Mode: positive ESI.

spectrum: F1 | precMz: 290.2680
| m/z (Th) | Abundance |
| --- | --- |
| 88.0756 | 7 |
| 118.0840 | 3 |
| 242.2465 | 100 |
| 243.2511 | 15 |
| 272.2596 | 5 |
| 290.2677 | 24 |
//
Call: Formula candidates: C16H36NO3+ (39% of fragment height). Under C16H36NO3+: peaks explained: 242.2465 C15H32NO+, 88.0756 C4H10NO+. Retention time: 5.2 min.

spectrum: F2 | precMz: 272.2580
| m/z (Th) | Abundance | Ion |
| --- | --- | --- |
| 86.0628 | 6 |  |
| 100.0743 | 15 |  |
| 106.0886 | 4 |  |
| 212.2340 | 4 |  |
| 254.2468 | 100 | C16H32NO+ (H2O lost) |
| 255.2513 | 18 |  |
| 256.2565 | 4 |  |
| 272.2550 | 14 | precursor |
//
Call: Tentative composition C16H34NO2+. This scan alone may not settle the call. Estimated probability 0.69. Retention time: 5.3 min.

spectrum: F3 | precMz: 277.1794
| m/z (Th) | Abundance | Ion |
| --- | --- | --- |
| 105.0712 | 3 |  |
| 119.0497 | 9 | C8H7O+ (C9H18O2 lost) |
| 147.0430 | 100 | C9H7O2+ (C8H18O lost) |
| 147.1281 | 3 |  |
| 148.0456 | 9 |  |
| 165.0526 | 14 |  |
| 179.1028 | 4 |  |
| 187.0735 | 6 |  |
| 203.1068 | 14 | C13H15O2+ (C4H10O lost) |
| 204.1097 | 5 |  |
| 217.0801 | 3 |  |
| 221.1176 | 5 | C13H17O3+ (C4H8 lost) |
//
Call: C17H25O3+; most likely C17H24O3 as [M+H]+. No structure assigned. Likely class: Cinnamic acids and derivatives. This scan alone may not settle the call. Estimated probability 0.92. Retention time: 6.2 min.
Possible structures for C17H24O3 [M+H]+ (probability): 3,5-Di-tert-butyl-4-hydroxycinnamic acid, (E)-, CC(C)(C)c1cc(C=CC(=O)O)cc(C(C)(C)C)c1O (43%); butyl 3-(4-butoxyphenyl)prop-2-enoate, CCCCOC(=O)C=Cc1ccc(OCCCC)cc1 (5%); other (52%)

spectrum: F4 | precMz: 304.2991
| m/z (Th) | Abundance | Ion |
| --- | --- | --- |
| 91.0535 | 41 | C7H7+ |
| 92.0555 | 3 |  |
| 103.0754 | 3 |  |
| 109.0629 | 4 |  |
| 112.0876 | 4 |  |
| 123.0838 | 4 |  |
| 149.0138 | 3 |  |
| 171.0143 | 7 |  |
| 172.0862 | 4 |  |
| 212.2368 | 100 | C14H30N+ (C7H8 lost) |
| 212.2677 | 5 |  |
| 213.2389 | 13 |  |
| 223.1182 | 3 |  |
| 304.2986 | 55 | precursor |
//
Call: [M]+ of C21H38N; probably Benzododecinium, CCCCCCCCCCCC[N+](C)(C)Cc1ccccc1 or a near isomer. Likely class: Benzene and substituted derivatives. This scan alone may not settle the call. Estimated probability 0.90. Retention time: 6.2 min.
Possible structures for C21H38N [M]+ (probability): Benzododecinium, CCCCCCCCCCCC[N+](C)(C)Cc1ccccc1 (90%); other (10%)

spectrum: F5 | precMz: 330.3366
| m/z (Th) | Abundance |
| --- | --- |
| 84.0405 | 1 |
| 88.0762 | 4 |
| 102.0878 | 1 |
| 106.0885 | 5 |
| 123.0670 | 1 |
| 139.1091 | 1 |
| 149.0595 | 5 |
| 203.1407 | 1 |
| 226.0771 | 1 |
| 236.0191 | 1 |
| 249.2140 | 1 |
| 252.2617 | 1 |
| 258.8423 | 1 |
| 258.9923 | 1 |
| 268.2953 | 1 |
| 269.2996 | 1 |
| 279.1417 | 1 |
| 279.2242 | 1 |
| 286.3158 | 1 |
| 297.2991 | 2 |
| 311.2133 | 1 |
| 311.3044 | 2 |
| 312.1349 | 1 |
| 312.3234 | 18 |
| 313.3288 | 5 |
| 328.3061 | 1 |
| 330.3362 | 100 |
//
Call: The ion is C20H44NO2+. Retention time: 6.4 min.

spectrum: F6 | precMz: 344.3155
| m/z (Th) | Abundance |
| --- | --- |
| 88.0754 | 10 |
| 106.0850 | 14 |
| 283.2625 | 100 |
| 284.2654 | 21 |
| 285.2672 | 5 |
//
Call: Formula candidates: C20H42NO3+ (40% of fragment height). Top candidate: [M+H]+ of C20H41NO3. Under C20H42NO3+: fragments: 283.2625 C18H35O2+, 88.0754 C4H10NO+. Retention time: 6.6 min.

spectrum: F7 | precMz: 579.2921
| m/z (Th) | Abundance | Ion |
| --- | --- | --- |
| 245.0810 | 12 | C14H13O4+ |
| 301.1413 | 100 | C16H22NaO4+ |
| 302.1453 | 22 |  |
| 303.1508 | 3 |  |
//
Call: Tentative composition C32H44NaO8+. This scan alone may not settle the call. Estimated probability 0.78. Retention time: 6.8 min.

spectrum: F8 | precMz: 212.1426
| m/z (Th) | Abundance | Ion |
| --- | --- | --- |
| 93.0564 | 7 |  |
| 120.0801 | 100 | C8H10N+ (C7H8 lost) |
| 121.0841 | 8 |  |
| 135.1040 | 4 |  |
| 168.0800 | 7 | C12H10N+ (C3H8 lost) |
| 169.0873 | 15 |  |
| 170.0957 | 25 | C12H12N+ (C3H6 lost) |
| 171.1010 | 3 |  |
| 212.1426 | 52 | precursor |
//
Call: [M+H]+ of C15H17N; best candidate, uncertain: N-phenyl-4-propan-2-ylaniline, CC(C)c1ccc(Nc2ccccc2)cc1. Estimated probability 0.67. Retention time: 6.9 min.
Possible structures for C15H17N [M+H]+ (probability): N-phenyl-4-propan-2-ylaniline, CC(C)c1ccc(Nc2ccccc2)cc1 (67%); other (33%)

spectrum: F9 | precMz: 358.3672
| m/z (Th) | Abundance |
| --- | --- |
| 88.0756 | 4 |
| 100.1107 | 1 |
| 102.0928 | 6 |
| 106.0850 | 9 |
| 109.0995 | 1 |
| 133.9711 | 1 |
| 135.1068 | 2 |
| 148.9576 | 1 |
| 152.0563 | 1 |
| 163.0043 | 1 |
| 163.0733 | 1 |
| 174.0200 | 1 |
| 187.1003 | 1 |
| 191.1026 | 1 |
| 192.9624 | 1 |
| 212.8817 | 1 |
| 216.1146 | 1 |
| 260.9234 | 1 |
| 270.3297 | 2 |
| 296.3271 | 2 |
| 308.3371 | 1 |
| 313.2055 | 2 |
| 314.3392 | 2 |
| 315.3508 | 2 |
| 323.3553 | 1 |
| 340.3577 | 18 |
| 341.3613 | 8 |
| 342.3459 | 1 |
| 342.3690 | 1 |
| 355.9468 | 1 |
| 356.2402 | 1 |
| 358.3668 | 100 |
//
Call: The ion is C22H48NO2+. This scan alone may not settle the call. Retention time: 6.9 min.

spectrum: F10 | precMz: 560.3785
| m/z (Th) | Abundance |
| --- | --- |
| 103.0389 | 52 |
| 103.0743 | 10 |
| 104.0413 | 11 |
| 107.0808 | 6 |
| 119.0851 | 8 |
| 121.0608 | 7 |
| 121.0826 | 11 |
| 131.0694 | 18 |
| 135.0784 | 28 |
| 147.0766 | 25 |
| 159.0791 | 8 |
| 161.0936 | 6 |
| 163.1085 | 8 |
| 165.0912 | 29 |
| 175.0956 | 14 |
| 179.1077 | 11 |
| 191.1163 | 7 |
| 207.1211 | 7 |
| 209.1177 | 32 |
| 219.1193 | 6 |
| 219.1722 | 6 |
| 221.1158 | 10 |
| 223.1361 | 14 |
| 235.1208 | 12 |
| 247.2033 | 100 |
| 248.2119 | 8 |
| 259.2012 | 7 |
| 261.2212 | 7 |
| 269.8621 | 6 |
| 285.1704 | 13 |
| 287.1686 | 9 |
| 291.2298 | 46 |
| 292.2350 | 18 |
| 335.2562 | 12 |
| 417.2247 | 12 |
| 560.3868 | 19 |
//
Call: The ion is C29H54NO9+. This scan alone may not settle the call. Retention time: 7.0 min.

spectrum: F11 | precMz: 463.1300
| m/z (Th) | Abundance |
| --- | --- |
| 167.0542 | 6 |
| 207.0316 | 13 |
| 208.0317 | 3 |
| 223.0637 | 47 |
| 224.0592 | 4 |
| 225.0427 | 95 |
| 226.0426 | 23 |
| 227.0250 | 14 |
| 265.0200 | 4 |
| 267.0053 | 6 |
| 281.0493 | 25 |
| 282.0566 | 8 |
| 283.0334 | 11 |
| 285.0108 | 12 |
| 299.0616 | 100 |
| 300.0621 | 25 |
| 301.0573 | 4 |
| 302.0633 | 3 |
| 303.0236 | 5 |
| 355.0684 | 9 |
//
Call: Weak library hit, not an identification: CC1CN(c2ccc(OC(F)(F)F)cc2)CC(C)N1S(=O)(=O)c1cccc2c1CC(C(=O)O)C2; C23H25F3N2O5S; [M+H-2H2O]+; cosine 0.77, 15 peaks. Retention time: 7.6 min.

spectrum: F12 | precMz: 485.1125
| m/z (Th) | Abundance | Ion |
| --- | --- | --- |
| 85.1063 | 3 |  |
| 107.0795 | 4 |  |
| 137.9753 | 4 |  |
| 168.0531 | 4 |  |
| 171.0713 | 3 |  |
| 176.1538 | 3 |  |
| 179.9119 | 4 |  |
| 197.9137 | 3 |  |
| 203.0288 | 3 |  |
| 208.0390 | 4 |  |
| 209.0319 | 6 |  |
| 212.2370 | 4 |  |
| 223.0632 | 12 | C12H9FN2Na+ |
| 224.0699 | 10 |  |
| 225.0454 | 42 |  |
| 226.0580 | 19 |  |
| 227.0411 | 26 |  |
| 228.0385 | 10 |  |
| 239.0737 | 3 | C12H15O3S+ |
| 247.0384 | 3 |  |
| 256.2853 | 3 |  |
| 281.0511 | 6 |  |
| 282.0497 | 5 | C15H8F3NNa+ |
| 283.0566 | 8 |  |
| 298.0894 | 3 |  |
| 299.0569 | 16 |  |
| 300.0606 | 23 |  |
| 301.0576 | 28 |  |
| 302.0595 | 14 |  |
| 357.0657 | 4 |  |
| 358.0656 | 5 |  |
| 373.9729 | 4 |  |
| 392.9485 | 3 |  |
| 454.6937 | 4 |  |
| 479.2138 | 4 |  |
| 485.1118 | 100 | precursor |
//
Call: Tentative composition C23H21F3N2NaO3S+. This ion alone may not settle the call. Estimated probability 0.88. Retention time: 7.6 min.

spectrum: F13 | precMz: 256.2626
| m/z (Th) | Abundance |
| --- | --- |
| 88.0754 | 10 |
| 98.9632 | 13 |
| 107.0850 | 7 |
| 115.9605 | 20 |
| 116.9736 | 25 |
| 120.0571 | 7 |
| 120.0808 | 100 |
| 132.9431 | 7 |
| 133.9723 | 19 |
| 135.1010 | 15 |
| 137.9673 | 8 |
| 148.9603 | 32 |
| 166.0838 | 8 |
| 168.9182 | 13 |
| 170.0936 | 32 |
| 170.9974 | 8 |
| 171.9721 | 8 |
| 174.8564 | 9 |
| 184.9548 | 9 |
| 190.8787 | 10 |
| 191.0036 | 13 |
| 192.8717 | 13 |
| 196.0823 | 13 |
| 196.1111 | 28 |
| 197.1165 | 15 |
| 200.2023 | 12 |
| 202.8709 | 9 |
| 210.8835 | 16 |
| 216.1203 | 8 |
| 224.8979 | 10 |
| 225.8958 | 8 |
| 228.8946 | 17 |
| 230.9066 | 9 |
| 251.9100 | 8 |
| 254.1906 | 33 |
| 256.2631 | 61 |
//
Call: Tentative composition C16H34NO+. This scan alone may not settle the call. Much of the strong signal is not assigned to this ion. Retention time: 7.8 min.

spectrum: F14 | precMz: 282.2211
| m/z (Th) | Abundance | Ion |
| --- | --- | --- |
| 134.0957 | 90 | C9H12N+ (C11H16 lost) |
| 135.0991 | 11 |  |
| 210.1275 | 15 | C15H16N+ (C5H12 lost) |
| 211.1345 | 19 | C15H17N+• |
| 212.1385 | 3 |  |
| 282.2211 | 100 | precursor |
//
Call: [M+H]+ of C20H27N; best candidate, uncertain: N-phenyl-4-(2,4,4-trimethylpentan-2-yl)aniline, CC(C)(C)CC(C)(C)c1ccc(Nc2ccccc2)cc1. Likely class: Benzene and substituted derivatives. Estimated probability 0.58. Retention time: 8.2 min.
Possible structures for C20H27N [M+H]+ (probability): N-phenyl-4-(2,4,4-trimethylpentan-2-yl)aniline, CC(C)(C)CC(C)(C)c1ccc(Nc2ccccc2)cc1 (58%); DBDPA, CC(C)(C)c1ccc(Nc2ccc(C(C)(C)C)cc2)cc1 (10%); 4-(2-methylheptan-2-yl)-N-phenylaniline, CCCCCC(C)(C)c1ccc(Nc2ccccc2)cc1 (6%); other (26%)

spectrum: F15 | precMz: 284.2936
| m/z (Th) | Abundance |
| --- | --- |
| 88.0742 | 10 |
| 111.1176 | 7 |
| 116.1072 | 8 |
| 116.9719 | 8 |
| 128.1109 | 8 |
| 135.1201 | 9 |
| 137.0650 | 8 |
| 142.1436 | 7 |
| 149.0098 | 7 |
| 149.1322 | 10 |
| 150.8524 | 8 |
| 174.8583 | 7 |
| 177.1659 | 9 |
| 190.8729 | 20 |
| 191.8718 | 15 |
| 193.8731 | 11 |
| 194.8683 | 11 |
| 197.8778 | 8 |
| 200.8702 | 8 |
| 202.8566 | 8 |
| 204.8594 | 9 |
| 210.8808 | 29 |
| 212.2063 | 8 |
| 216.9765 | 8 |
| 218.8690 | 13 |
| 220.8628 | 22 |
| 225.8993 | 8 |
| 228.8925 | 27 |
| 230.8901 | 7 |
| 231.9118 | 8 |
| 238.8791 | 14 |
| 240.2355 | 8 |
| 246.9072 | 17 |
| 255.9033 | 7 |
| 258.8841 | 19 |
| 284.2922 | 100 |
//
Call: Small ions: 116.1072 C6H14NO+. Retention time: 8.4 min.

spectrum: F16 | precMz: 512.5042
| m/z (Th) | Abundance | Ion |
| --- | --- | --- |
| 88.0745 | 3 |  |
| 97.1003 | 4 | C7H13+ |
| 102.0903 | 5 | C5H12NO+ |
| 121.0957 | 4 |  |
| 133.0853 | 7 |  |
| 147.0773 | 4 |  |
| 151.1066 | 3 |  |
| 167.0067 | 4 |  |
| 176.1292 | 4 |  |
| 178.0437 | 4 |  |
| 185.1164 | 4 |  |
| 195.9889 | 3 |  |
| 203.1373 | 4 |  |
| 211.0202 | 4 |  |
| 212.2318 | 4 |  |
| 228.2308 | 14 | C14H30NO+ |
| 230.0065 | 4 |  |
| 253.9652 | 3 |  |
| 255.2256 | 4 |  |
| 256.2632 | 100 | C16H34NO+ |
| 257.2672 | 14 |  |
| 258.2743 | 5 |  |
| 268.2681 | 4 |  |
| 274.2800 | 13 |  |
| 275.2756 | 4 |  |
| 283.2621 | 65 | C18H35O2+ |
| 284.2621 | 14 |  |
| 311.2916 | 8 |  |
| 315.0065 | 4 |  |
| 332.9905 | 4 |  |
| 381.3241 | 5 |  |
| 385.9372 | 4 |  |
| 489.7605 | 3 |  |
| 493.7611 | 3 |  |
| 509.5844 | 4 |  |
| 512.5014 | 76 | precursor |
//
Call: The ion is C32H66NO3+. This scan alone may not settle the call. Estimated probability 0.94. Retention time: 8.6 min.

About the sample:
MS platform: impact
Run type: blank
Method: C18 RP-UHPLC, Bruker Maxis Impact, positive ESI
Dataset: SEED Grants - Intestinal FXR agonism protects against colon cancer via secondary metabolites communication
Keywords: SEED Grants, Mouse, GNPS, Metabolomics
